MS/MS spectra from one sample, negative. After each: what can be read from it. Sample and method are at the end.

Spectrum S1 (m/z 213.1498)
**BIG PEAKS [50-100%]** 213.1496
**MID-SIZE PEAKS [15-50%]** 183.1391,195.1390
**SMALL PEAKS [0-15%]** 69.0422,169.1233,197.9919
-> Ion C12H21O3-, likely [M-H]- of C12H22O3; structure open. (p = 0.98). Energy setting: 27.5.
Assigned peaks: 169.1233 C10H17O2- (loss of C2H4O) | 183.1391 C11H19O2- (loss of CH2O) | 195.1390 C12H19O2- (loss of H2O) | 213.1496 C12H21O3- precursor

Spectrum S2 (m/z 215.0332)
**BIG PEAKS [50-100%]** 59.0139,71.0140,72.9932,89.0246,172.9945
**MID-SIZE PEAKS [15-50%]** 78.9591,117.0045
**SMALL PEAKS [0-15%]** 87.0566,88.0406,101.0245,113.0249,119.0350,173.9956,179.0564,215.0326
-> Fragments with one fitting formula: 113.0249 C5H5O3-, 101.0245 C4H5O3-, 89.0246 C3H5O3-, 88.0406 C3H6NO2-, 87.0566 C3H7N2O-, 72.9932 C2HO3-, 71.0140 C3H3O2-, 59.0139 C2H3O2-. Commonly read as 89.0246 (lactate), though other structures fit. Energy setting: 27.5.

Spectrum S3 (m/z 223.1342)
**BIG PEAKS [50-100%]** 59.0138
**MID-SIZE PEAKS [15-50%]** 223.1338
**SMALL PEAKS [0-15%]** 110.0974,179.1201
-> Candidate ion formulas, none certain: C13H19O3- (49% of fragment height). Fragments with one fitting formula: 59.0138 C2H3O2-. Energy setting: 27.5.

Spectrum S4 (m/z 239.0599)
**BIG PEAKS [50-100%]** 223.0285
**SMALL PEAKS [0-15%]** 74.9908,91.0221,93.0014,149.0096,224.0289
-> Candidate ion formulas, none certain: C8H15O6S- (84% of fragment height). The first would be C8H16O6S as [M-H]-. Assuming C8H15O6S-: peaks explained: 223.0285 C7H11O6S-, 149.0096 C4H5O6-, 93.0014 C2H5O2S-, 91.0221 C3H7OS-, 74.9908 C2H3OS-. Energy setting: 27.5.

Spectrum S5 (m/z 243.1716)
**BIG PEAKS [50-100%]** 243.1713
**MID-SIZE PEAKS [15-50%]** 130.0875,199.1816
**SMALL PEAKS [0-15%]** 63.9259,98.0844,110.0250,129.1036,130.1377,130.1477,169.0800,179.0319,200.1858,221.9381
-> Ion C12H23N2O3-, likely [M-H]- of C12H24N2O3; structure open. Class: Carboxylic acids and derivatives. (p = 0.97). Energy setting: 27.5.
Assigned peaks: 110.0250 C5H4NO2- | 129.1036 C6H13N2O- | 130.0875 C6H12NO2- | 199.1816 C11H23N2O- (loss of CO2) | 243.1713 C12H23N2O3- precursor
Chance of each structure for C12H24N2O3 [M-H]-: 0.30 Leucylleucine, CC(C)CC(N)C(=O)NC(CC(C)C)C(=O)O | 0.13 H-Leu-Ile-OH, CCC(C)C(NC(=O)C(N)CC(C)C)C(=O)O | 0.05 H-Ile-Leu-OH, CCC(C)C(N)C(=O)NC(CC(C)C)C(=O)O | 0.04 Isoleucylisoleucine, CCC(C)C(N)C(=O)NC(C(=O)O)C(C)CC | 0.48 other

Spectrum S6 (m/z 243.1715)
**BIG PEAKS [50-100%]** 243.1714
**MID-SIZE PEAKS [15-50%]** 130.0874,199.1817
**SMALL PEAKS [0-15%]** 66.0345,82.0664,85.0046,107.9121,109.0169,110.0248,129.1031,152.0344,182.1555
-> Ion C12H23N2O3-, likely [M-H]- of C12H24N2O3; structure open. Class: Carboxylic acids and derivatives. (p = 0.98). Energy setting: 27.5.
Assigned peaks: 66.0345 C4H4N- | 82.0664 C5H8N- | 85.0046 C2HN2O2- | 109.0169 C5H3NO2-• | 110.0248 C5H4NO2- | 129.1031 C6H13N2O- | 130.0874 C6H12NO2- | 182.1555 C11H20NO- (loss of CH3NO2) | 199.1817 C11H23N2O- (loss of CO2) | 243.1714 C12H23N2O3- precursor
Chance of each structure for C12H24N2O3 [M-H]-: 0.30 Leucylleucine, CC(C)CC(N)C(=O)NC(CC(C)C)C(=O)O | 0.13 H-Leu-Ile-OH, CCC(C)C(NC(=O)C(N)CC(C)C)C(=O)O | 0.05 H-Ile-Leu-OH, CCC(C)C(N)C(=O)NC(CC(C)C)C(=O)O | 0.04 Isoleucylisoleucine, CCC(C)C(N)C(=O)NC(C(=O)O)C(C)CC | 0.48 other

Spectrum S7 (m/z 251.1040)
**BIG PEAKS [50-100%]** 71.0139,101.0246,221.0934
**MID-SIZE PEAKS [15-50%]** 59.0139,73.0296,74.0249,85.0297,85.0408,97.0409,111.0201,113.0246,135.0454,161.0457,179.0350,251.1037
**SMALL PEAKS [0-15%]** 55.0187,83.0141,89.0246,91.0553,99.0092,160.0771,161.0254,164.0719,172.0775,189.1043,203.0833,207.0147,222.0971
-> Ion C12H15N2O4-, likely [M-H]- of C12H16N2O4; structure open. (p = 0.79). Energy setting: 27.5.
Assigned peaks: 55.0187 C3H3O- | 59.0139 C2H3O2- | 71.0139 C3H3O2- | 73.0296 C3H5O2- | 74.0249 C2H4NO2- | 83.0141 C4H3O2- | 85.0297 C4H5O2- | 85.0408 C3H5N2O- | 89.0246 C3H5O3- | 91.0553 C7H7- | 97.0409 C4H5N2O- | 99.0092 C4H3O3- | 101.0246 C4H5O3- | 111.0201 C4H3N2O2- | 113.0246 C5H5O3- | 135.0454 C8H7O2- | 160.0771 C10H10NO- (loss of C2H5NO3) | 161.0254 C9H5O3- (loss of C3H10N2O) | 164.0719 C9H10NO2- (loss of C3H5NO2) | 172.0775 C11H10NO- (loss of CH5NO3) | 179.0350 C9H7O4- (loss of C3H8N2) | 189.1043 C11H13N2O- (loss of CH2O3) | 203.0833 C11H11N2O2- (loss of CH4O2) | 221.0934 C11H13N2O3- (loss of CH2O) | 251.1037 C12H15N2O4- precursor

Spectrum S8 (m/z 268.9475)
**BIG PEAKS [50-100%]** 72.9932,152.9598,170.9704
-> Losses from the precursor: H3PO4 to 170.9704. Energy setting: 27.5.

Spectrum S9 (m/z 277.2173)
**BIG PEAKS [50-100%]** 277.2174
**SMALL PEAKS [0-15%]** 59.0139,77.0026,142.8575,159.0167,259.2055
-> Ion formula C18H29O2-; adduct and structure open. Energy setting: 27.5.

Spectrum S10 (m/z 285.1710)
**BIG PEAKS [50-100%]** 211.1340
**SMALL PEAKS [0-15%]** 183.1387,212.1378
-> Tentative composition C15H25O5-. (p = 0.67). Energy setting: 27.5.
Assigned peaks: 183.1387 C11H19O2- | 211.1340 C12H19O3- (loss of C3H6O2)

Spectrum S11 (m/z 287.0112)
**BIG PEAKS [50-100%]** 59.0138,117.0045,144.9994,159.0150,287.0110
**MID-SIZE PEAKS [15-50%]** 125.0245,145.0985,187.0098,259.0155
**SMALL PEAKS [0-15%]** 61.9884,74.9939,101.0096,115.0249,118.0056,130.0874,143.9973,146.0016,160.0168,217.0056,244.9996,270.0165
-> Fragments with one fitting formula: 59.0138 C2H3O2-. Energy setting: 27.5.

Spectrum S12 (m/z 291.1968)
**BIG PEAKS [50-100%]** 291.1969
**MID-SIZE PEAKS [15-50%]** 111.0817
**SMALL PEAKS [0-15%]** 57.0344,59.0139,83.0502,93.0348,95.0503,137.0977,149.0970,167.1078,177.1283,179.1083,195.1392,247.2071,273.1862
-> Ion C18H27O3-, likely [M-H]- of C18H28O3; structure open. Class: Fatty Acyls. (p = 0.99). Energy setting: 27.5.
Assigned peaks: 57.0344 C3H5O- | 59.0139 C2H3O2- | 83.0502 C5H7O- | 93.0348 C6H5O- | 95.0503 C6H7O- | 111.0817 C7H11O- | 137.0977 C9H13O- | 149.0970 C10H13O- | 167.1078 C10H15O2- | 177.1283 C12H17O- | 179.1083 C11H15O2- | 195.1392 C12H19O2- (loss of C6H8O) | 247.2071 C17H27O- (loss of CO2) | 273.1862 C18H25O2- (loss of H2O) | 291.1969 C18H27O3- precursor

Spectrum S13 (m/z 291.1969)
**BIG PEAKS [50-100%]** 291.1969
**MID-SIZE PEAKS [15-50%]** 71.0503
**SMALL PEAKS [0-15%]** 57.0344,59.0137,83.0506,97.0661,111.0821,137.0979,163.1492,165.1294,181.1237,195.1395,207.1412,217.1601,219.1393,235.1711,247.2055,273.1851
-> Probably FA 18:4;O, C18H28O3, as [M-H]-. (p = 0.76). Energy setting: 27.5.
Assigned peaks: 57.0344 C3H5O- | 59.0137 C2H3O2- | 71.0503 C4H7O- | 83.0506 C5H7O- | 97.0661 C6H9O- | 111.0821 C7H11O- | 137.0979 C9H13O- | 163.1492 C12H19- | 165.1294 C11H17O- | 181.1237 C11H17O2- | 195.1395 C12H19O2- (loss of C6H8O) | 217.1601 C15H21O- (loss of C3H6O2) | 219.1393 C14H19O2- (loss of C4H8O) | 235.1711 C15H23O2- (loss of C3H4O) | 291.1969 C18H27O3- precursor

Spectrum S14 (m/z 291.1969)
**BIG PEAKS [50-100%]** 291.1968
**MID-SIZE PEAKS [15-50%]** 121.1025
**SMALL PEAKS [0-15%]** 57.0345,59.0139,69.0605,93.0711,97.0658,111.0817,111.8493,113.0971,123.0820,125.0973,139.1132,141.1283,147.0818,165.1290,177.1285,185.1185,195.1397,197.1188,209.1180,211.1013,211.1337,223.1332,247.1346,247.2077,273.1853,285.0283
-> Probably FA 18:4;O, C18H28O3, as [M-H]-. (p = 0.79). Energy setting: 27.5.
Assigned peaks: 57.0345 C3H5O- | 59.0139 C2H3O2- | 93.0711 C7H9- | 97.0658 C6H9O- | 111.0817 C7H11O- | 113.0971 C7H13O- | 121.1025 C9H13- | 123.0820 C8H11O- | 125.0973 C8H13O- | 139.1132 C9H15O- | 141.1283 C9H17O- | 147.0818 C10H11O- | 165.1290 C11H17O- | 177.1285 C12H17O- | 185.1185 C10H17O3- | 195.1397 C12H19O2- (loss of C6H8O) | 197.1188 C11H17O3- (loss of C7H10) | 209.1180 C12H17O3- (loss of C6H10) | 211.1337 C12H19O3- (loss of C6H8) | 247.1346 C15H19O3- (loss of C3H8) | 247.2077 C17H27O- (loss of CO2) | 291.1968 C18H27O3- precursor

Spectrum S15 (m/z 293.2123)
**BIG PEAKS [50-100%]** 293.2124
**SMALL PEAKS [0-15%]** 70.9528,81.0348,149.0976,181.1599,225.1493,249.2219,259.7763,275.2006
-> Ion formula C18H29O3-; adduct and structure open. Energy setting: 27.5.

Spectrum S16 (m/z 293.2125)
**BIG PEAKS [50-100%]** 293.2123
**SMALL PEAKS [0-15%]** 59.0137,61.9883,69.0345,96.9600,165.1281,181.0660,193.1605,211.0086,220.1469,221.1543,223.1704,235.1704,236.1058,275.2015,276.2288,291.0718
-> Tentative composition C18H29O3-. The call may need more than this one scan. (p = 0.80). Energy setting: 27.5.
Assigned peaks: 59.0137 C2H3O2- | 69.0345 C4H5O- | 165.1281 C11H17O- | 193.1605 C13H21O- | 220.1469 C14H20O2-• | 221.1543 C14H21O2- (loss of C4H8O) | 223.1704 C14H23O2- (loss of C4H6O) | 235.1704 C15H23O2- (loss of C3H6O) | 275.2015 C18H27O2- (loss of H2O) | 293.2123 C18H29O3- precursor

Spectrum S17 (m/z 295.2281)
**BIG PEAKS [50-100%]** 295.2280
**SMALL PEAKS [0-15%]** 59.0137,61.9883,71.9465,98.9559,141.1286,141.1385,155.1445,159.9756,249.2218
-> Ion formula C18H31O3-; adduct and structure open. Energy setting: 27.5.

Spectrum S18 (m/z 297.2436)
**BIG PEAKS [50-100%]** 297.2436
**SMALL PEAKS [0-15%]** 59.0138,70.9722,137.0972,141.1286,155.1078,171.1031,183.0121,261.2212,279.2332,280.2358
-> Tentatively FA 18:1+1O, CCCCCCCCC1OC1CCCCCCCC(=O)O (C18H34O3, [M-H]-). Class: Fatty Acyls. (p = 0.64). Energy setting: 27.5.
Assigned peaks: 59.0138 C2H3O2- | 137.0972 C9H13O- | 141.1286 C9H17O- | 155.1078 C9H15O2- | 171.1031 C9H15O3- | 279.2332 C18H31O2- (loss of H2O) | 297.2436 C18H33O3- precursor
Chance of each structure for C18H34O3 [M-H]-: 0.64 FA 18:1+1O, CCCCCCCCC1OC1CCCCCCCC(=O)O | 0.08 8-(4-heptyloxetan-2-yl)octanoic acid, CCCCCCCC1CC(CCCCCCCC(=O)O)O1 | 0.28 other

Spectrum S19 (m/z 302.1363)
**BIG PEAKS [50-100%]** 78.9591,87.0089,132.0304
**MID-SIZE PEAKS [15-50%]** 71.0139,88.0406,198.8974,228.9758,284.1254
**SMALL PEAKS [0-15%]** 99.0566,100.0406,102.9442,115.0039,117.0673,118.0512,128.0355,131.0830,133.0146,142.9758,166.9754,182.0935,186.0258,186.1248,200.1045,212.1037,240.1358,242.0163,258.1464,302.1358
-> Ion C12H20N3O6-, likely [M-H]- of C12H21N3O6; structure open. (p = 0.71). Energy setting: 27.5.
Assigned peaks: 71.0139 C3H3O2- | 87.0089 C3H3O3- | 88.0406 C3H6NO2- | 99.0566 C4H7N2O- | 100.0406 C4H6NO2- | 115.0039 C4H3O4- | 117.0673 C4H9N2O2- | 118.0512 C4H8NO3- | 128.0355 C5H6NO3- | 131.0830 C5H11N2O2- | 132.0304 C4H6NO4- | 133.0146 C4H5O5- | 182.0935 C8H12N3O2- | 186.1248 C8H16N3O2- | 200.1045 C8H14N3O3- | 212.1037 C9H14N3O3- (loss of C3H6O3) | 240.1358 C11H18N3O3- (loss of CH2O3) | 258.1464 C11H20N3O4- (loss of CO2) | 284.1254 C12H18N3O5- (loss of H2O) | 302.1358 C12H20N3O6- precursor
Chance of each structure for C12H21N3O6 [M-H]-: 0.32 Nicotianamine, NC(CCNC(CCN1CCC1C(=O)O)C(=O)O)C(=O)O | 0.68 other
